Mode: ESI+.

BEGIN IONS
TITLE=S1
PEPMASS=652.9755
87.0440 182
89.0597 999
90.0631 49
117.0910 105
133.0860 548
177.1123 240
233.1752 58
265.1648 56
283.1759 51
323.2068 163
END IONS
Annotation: Small ions: 117.0910 C6H13O2+, 89.0597 C4H9O2+, 87.0440 C4H7O2+. Commonly read as 89.0597 (polyethylene glycol unit), though other structures fit. Eluted at 10.6 min.

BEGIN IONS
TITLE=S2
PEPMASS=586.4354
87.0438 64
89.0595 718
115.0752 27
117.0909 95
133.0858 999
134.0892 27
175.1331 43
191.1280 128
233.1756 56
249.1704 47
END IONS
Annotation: Small ions: 117.0909 C6H13O2+, 89.0595 C4H9O2+, 87.0438 C4H7O2+. Commonly read as 89.0595 (polyethylene glycol unit), though other structures fit. Eluted at 10.7 min.

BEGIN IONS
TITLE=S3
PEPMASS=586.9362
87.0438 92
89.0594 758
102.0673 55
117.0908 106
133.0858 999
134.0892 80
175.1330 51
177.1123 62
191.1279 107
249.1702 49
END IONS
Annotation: Small ions: 117.0908 C6H13O2+, 89.0594 C4H9O2+, 87.0438 C4H7O2+. Commonly read as 89.0594 (polyethylene glycol unit), though other structures fit. Eluted at 10.7 min.

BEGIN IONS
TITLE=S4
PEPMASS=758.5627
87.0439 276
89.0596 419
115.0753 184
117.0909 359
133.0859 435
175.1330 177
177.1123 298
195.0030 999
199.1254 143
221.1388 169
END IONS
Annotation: Small ions: 117.0909 C6H13O2+, 115.0753 C6H11O2+, 89.0596 C4H9O2+, 87.0439 C4H7O2+. Commonly read as 89.0596 (polyethylene glycol unit), though other structures fit. Eluted at 10.7 min.

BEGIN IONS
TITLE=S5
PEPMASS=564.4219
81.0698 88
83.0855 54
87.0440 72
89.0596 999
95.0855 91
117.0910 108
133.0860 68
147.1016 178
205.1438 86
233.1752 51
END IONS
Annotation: Small ions: 147.1016 C7H15O3+, 117.0910 C6H13O2+, 95.0855 C7H11+, 89.0596 C4H9O2+, 87.0440 C4H7O2+, 83.0855 C6H11+, 81.0698 C6H9+. Commonly read as 89.0596 (polyethylene glycol unit), though other structures fit. Candidate ion formulas, none certain: C28H58N3O8+, score 0.19. Eluted at 10.7 min.

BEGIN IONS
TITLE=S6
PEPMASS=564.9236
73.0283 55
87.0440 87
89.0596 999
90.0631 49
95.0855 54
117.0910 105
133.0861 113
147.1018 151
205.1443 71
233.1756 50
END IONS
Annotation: Small ions: 147.1018 C7H15O3+, 117.0910 C6H13O2+, 95.0855 C7H11+, 89.0596 C4H9O2+, 87.0440 C4H7O2+, 73.0283 C3H5O2+. Commonly read as 89.0596 (polyethylene glycol unit), though other structures fit. Eluted at 10.7 min.

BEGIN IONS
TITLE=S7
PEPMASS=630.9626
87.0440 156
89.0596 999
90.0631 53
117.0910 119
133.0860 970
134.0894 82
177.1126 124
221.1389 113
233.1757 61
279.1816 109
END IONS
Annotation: Small ions: 117.0910 C6H13O2+, 89.0596 C4H9O2+, 87.0440 C4H7O2+. Commonly read as 89.0596 (polyethylene glycol unit), though other structures fit. Eluted at 10.7 min.

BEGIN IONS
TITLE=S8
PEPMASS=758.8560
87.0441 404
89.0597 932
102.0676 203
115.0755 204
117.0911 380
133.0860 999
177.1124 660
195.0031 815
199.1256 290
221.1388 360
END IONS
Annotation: Small ions: 117.0911 C6H13O2+, 115.0755 C6H11O2+, 89.0597 C4H9O2+, 87.0441 C4H7O2+. Commonly read as 89.0597 (polyethylene glycol unit), though other structures fit. Eluted at 10.7 min.

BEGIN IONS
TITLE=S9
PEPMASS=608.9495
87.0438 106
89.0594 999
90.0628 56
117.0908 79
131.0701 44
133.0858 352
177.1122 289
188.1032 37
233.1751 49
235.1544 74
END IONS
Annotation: Small ions: 117.0908 C6H13O2+, 89.0594 C4H9O2+, 87.0438 C4H7O2+. Commonly read as 89.0594 (polyethylene glycol unit), though other structures fit. Eluted at 10.7 min.

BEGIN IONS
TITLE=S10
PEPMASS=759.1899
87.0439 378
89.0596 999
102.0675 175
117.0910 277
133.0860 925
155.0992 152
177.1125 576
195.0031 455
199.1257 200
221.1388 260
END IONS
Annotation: Small ions: 117.0910 C6H13O2+, 89.0596 C4H9O2+, 87.0439 C4H7O2+. Commonly read as 89.0596 (polyethylene glycol unit), though other structures fit. Eluted at 10.7 min.

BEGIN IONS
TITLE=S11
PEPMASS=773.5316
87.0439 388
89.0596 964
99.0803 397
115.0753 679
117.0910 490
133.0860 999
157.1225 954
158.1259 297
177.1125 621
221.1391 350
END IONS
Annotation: Small ions: 157.1225 C9H17O2+, 117.0910 C6H13O2+, 115.0753 C6H11O2+, 99.0803 C6H11O+, 89.0596 C4H9O2+, 87.0439 C4H7O2+. Commonly read as 89.0596 (polyethylene glycol unit), though other structures fit. Eluted at 10.7 min.

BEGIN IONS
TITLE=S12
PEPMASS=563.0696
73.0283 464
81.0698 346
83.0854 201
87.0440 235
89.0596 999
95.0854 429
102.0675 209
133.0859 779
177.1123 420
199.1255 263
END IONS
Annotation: Small ions: 95.0854 C7H11+, 89.0596 C4H9O2+, 87.0440 C4H7O2+, 83.0854 C6H11+, 81.0698 C6H9+, 73.0283 C3H5O2+. Commonly read as 89.0596 (polyethylene glycol unit), though other structures fit. Candidate ion formulas, none certain: C16H25N2O16P2+, score 0.12. Eluted at 10.7 min.

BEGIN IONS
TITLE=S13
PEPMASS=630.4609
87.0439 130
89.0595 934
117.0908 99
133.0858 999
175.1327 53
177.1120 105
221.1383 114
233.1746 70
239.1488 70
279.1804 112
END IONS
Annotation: Small ions: 117.0908 C6H13O2+, 89.0595 C4H9O2+, 87.0439 C4H7O2+. Commonly read as 89.0595 (polyethylene glycol unit), though other structures fit. Candidate ion formulas, none certain: C34H64NO9+, score 0.14. Eluted at 10.7 min.

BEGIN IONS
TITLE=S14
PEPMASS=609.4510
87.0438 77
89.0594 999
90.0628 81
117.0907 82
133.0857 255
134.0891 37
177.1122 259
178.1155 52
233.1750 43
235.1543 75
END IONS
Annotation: Small ions: 117.0907 C6H13O2+, 89.0594 C4H9O2+, 87.0438 C4H7O2+. Commonly read as 89.0594 (polyethylene glycol unit), though other structures fit. Eluted at 10.7 min.

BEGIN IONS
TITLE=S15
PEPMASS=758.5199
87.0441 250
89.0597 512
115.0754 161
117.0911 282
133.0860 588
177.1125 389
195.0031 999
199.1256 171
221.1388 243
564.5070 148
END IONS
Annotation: Small ions: 117.0911 C6H13O2+, 115.0754 C6H11O2+, 89.0597 C4H9O2+, 87.0441 C4H7O2+. Commonly read as 89.0597 (polyethylene glycol unit), though other structures fit. Eluted at 10.7 min.

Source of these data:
Organism or sample type: Escherichia coli
Mass spectrometer: Orbitrap ID-X
Preparation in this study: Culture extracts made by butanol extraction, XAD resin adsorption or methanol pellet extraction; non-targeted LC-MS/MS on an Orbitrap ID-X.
Extract: XAD resin
Medium: M20
Method: Orbitrap ID-X LC-MS/MS
Data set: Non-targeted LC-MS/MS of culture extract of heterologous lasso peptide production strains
